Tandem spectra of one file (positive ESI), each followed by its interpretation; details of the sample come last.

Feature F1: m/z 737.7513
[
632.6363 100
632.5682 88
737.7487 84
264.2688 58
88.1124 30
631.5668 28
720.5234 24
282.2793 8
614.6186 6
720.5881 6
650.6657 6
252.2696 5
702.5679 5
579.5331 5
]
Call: Best ion formula, uncertain: C47H97N2O3+. Much of the strong signal is not assigned to this ion. Observed at 9.0 min.

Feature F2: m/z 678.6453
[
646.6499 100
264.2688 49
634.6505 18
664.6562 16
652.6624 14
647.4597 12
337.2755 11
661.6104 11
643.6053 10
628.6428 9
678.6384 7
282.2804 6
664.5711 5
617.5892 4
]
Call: Best ion formula, uncertain: C43H84NO4+. A better scan would help confirm this. Observed at 9.1 min.

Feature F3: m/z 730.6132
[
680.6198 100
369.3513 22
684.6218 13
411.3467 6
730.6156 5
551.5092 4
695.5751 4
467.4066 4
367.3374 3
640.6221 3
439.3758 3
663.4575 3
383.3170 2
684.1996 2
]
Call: Composition C49H80NO3+; not identified further. A better scan would help confirm this. Much of the strong signal is not assigned to this ion. Observed at 9.2 min.

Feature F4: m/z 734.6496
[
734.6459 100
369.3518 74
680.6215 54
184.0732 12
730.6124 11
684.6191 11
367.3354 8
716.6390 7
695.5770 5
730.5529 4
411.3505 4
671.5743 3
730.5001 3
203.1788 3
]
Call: Best ion formula, uncertain: C49H84NO3+. A better scan would help confirm this. Observed at 9.2 min.

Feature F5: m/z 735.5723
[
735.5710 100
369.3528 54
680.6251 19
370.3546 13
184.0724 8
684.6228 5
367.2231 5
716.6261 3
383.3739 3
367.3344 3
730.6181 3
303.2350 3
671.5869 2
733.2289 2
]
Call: Likely the lipid CE 22:6;O (C49H76O3, [M+Na]+). This ion alone may not settle the call. Observed at 9.2 min.
Peak assignments: 735.5710: precursor; 369.3528: C27H45+; 367.2231: C22H32NaO3+

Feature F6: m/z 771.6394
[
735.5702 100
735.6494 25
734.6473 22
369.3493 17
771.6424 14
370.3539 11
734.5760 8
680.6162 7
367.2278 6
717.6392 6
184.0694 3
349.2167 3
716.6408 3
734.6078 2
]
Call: Best ion formula, uncertain: C44H88N2O6P+. A better scan would help confirm this. Much of the strong signal is not assigned to this ion. Observed at 9.2 min.

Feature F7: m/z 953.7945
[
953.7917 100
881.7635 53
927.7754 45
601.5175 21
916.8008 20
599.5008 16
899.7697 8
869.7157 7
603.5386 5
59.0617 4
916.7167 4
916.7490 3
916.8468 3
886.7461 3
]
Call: Best ion formula, uncertain: C59H105N2O7+. This ion alone may not settle the call. Observed at 9.2 min.
Peak assignments: 953.7917: precursor; 927.7754: C57H103N2O7+ (C2H2 lost); 899.7697: C57H103O7+ (C2H2N2 lost); 886.7461: C55H100NO7+ (C4H5N lost); 881.7635: C57H101O6+ (C2H4N2O lost); 869.7157: C57H93N2O4+ (C2H12O3 lost)

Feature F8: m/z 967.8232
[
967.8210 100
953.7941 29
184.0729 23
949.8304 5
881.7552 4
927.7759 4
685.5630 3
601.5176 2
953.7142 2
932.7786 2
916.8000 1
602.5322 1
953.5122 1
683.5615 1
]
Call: Best ion formula, uncertain: C57H112N2O7P+. Observed at 9.3 min.

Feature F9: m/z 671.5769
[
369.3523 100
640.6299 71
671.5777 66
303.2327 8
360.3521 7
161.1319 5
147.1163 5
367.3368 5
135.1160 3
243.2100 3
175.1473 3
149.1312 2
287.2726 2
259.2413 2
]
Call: Likely the lipid CE 20:5 (C47H74O2, [M+H]+). Observed at 9.3 min.
Peak assignments: 671.5777: precursor; 369.3523: C27H45+; 367.3368: C27H43+; 303.2327: C20H31O2+; 161.1319: C12H17+; 147.1163: C11H15+

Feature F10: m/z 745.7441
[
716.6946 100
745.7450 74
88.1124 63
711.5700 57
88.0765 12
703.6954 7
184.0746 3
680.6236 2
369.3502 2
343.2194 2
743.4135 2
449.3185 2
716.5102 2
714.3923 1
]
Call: Small ions: 88.1124 C5H14N+, 88.0765 C4H10NO+. Observed at 9.3 min.

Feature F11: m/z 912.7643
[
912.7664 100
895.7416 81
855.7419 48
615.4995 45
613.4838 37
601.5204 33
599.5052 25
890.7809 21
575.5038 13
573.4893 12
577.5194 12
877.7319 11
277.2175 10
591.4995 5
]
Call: Best ion formula, uncertain: C57H102NO7+. Observed at 9.3 min.
Peak assignments: 912.7664: precursor; 895.7416: C57H99O7+ (NH3 lost); 877.7319: C57H97O6+ (H2O + NH3 lost); 855.7419: C55H99O6+ (C2H3NO lost); 615.4995: C39H67O5+; 613.4838: C39H65O5+; 601.5204: C39H69O4+; 599.5052: C39H67O4+; 591.4995: C37H67O5+; 577.5194: C37H69O4+; 575.5038: C37H67O4+; 573.4893: C37H65O4+; 277.2175: C18H29O2+

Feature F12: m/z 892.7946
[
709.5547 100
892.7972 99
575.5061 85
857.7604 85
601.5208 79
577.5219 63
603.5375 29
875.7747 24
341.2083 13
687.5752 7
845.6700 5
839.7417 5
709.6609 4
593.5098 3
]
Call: Composition C55H106NO7+; not identified further. Class: Glycerolipids. Observed at 9.4 min.
Peak assignments: 892.7972: precursor; 875.7747: C55H103O7+ (NH3 lost); 857.7604: C55H101O6+ (H2O + NH3 lost); 603.5375: C39H71O4+; 577.5219: C37H69O4+; 575.5061: C37H67O4+

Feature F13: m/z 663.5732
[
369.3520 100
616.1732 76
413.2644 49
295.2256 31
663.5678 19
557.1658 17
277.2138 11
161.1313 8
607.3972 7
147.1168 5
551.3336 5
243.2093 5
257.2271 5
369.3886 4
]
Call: Best ion formula, uncertain: C45H75O3+. A better scan would help confirm this. Observed at 9.5 min.

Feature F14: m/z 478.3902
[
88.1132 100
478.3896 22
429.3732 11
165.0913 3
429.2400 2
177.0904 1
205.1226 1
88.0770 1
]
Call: Best ion formula, uncertain: C29H52NO4+. Observed at 9.6 min.
Peak assignments: 478.3896: precursor; 88.1132: C5H14N+

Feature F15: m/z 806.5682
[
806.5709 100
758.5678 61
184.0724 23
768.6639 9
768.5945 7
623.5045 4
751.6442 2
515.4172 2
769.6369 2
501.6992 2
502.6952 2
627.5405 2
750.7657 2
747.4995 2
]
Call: Best ion formula, uncertain: C46H81NO8P+. Observed at 9.6 min.

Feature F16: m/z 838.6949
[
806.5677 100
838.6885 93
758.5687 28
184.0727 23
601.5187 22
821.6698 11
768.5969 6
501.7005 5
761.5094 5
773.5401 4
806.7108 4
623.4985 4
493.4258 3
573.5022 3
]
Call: Best ion formula, uncertain: C53H92NO6+. Observed at 9.6 min.

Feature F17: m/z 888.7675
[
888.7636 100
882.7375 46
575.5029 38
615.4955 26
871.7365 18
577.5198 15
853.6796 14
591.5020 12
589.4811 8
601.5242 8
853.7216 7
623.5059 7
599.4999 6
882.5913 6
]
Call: Best ion formula, uncertain: C55H102NO7+. Observed at 9.6 min.
Peak assignments: 888.7636: precursor; 871.7365: C55H99O7+ (NH3 lost); 615.4955: C39H67O5+; 599.4999: C39H67O4+; 591.5020: C37H67O5+; 589.4811: C37H65O5+; 577.5198: C37H69O4+; 575.5029: C37H67O4+

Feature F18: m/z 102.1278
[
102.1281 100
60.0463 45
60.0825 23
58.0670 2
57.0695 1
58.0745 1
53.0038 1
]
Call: Best ion formula, uncertain: C6H16N+. Observed at 9.6 min.

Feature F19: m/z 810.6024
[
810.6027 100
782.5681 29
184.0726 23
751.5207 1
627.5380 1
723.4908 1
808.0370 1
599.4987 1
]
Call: C46H85NO8P+; most likely C46H84NO8P as [M+H]+. No structure assigned. Class: Glycerophospholipids. Observed at 9.6 min.
Peak assignments: 810.6027: precursor; 782.5681: C44H81NO8P+ (C2H4 lost); 184.0726: C5H15NO4P+

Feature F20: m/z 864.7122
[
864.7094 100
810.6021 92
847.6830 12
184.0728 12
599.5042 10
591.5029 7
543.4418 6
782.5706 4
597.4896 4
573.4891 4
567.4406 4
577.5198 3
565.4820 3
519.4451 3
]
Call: Best ion formula, uncertain: C55H94NO6+. Observed at 9.6 min.

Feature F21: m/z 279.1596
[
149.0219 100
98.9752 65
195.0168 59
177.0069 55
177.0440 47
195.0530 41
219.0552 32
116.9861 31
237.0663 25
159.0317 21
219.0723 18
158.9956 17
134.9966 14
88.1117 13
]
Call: Composition C16H23O4+; not identified further. Possibly formed in the source. Much of the strong signal is not assigned to this ion. Observed at 9.7 min.

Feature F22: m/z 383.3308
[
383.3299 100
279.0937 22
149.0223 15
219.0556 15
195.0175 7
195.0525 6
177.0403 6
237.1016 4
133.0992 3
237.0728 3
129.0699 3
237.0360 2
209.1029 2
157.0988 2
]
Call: Best ion formula, uncertain: C27H43O+. This spectrum alone may not be enough to confirm it. Observed at 9.7 min.

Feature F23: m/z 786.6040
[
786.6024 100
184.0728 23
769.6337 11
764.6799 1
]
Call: Best ion formula, uncertain: C44H85NO8P+. Class: Glycerophospholipids. Observed at 9.7 min.
Peak assignments: 786.6024: precursor; 184.0728: C5H15NO4P+

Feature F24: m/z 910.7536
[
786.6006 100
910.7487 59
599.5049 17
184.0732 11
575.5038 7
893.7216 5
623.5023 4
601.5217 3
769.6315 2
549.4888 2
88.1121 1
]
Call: Best ion formula, uncertain: C57H100NO7+. A better scan would help confirm this. Much of the strong signal is not assigned to this ion. Observed at 9.7 min.

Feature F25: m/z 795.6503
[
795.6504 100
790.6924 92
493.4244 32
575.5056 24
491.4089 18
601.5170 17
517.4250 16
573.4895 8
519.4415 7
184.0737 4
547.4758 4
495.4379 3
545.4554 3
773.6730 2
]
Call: Best ion formula, uncertain: C49H88NaO6+. Observed at 9.7 min.
Peak assignments: 795.6504: precursor; 575.5056: C37H67O4+; 547.4758: C35H63O4+

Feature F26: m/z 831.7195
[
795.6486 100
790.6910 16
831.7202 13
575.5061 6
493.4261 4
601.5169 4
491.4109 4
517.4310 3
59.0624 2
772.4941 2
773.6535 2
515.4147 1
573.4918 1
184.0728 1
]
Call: Best ion formula, uncertain: C51H95N2O6+. This ion alone may not settle the call. Much of the strong signal is not assigned to this ion. Observed at 9.7 min.

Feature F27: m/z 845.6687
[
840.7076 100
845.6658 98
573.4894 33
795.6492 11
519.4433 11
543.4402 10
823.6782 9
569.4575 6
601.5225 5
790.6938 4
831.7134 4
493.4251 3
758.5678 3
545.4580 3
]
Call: Best ion formula, uncertain: C53H90NaO6+. This ion alone may not settle the call. Observed at 9.7 min.

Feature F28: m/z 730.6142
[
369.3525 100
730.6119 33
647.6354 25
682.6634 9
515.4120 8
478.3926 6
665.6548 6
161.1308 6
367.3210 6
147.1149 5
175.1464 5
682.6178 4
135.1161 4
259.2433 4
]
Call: Likely the lipid CE 22:6;O (C49H76O3, [M+NH4]+). Observed at 9.7 min.
Peak assignments: 730.6119: precursor; 369.3525: C27H45+; 367.3210: C23H43O3+; 135.1161: C10H15+

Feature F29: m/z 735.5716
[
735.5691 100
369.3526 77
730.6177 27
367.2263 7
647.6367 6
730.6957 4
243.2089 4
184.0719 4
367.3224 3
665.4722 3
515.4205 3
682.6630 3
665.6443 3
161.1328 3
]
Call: A weak lead: CE 22:6;O, C49H76O3, [M+Na]+. This ion alone may not settle the call. Observed at 9.7 min.
Peak assignments: 735.5691: precursor; 515.4205: C35H56NaO+; 369.3526: C27H45+; 367.3224: C23H43O3+

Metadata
Species: Mus musculus
Preparation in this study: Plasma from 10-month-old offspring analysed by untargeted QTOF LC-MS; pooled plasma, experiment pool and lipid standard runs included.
Sample: treatment: maternal control diet plus BPA; time: 10 months; material: plasma
Project: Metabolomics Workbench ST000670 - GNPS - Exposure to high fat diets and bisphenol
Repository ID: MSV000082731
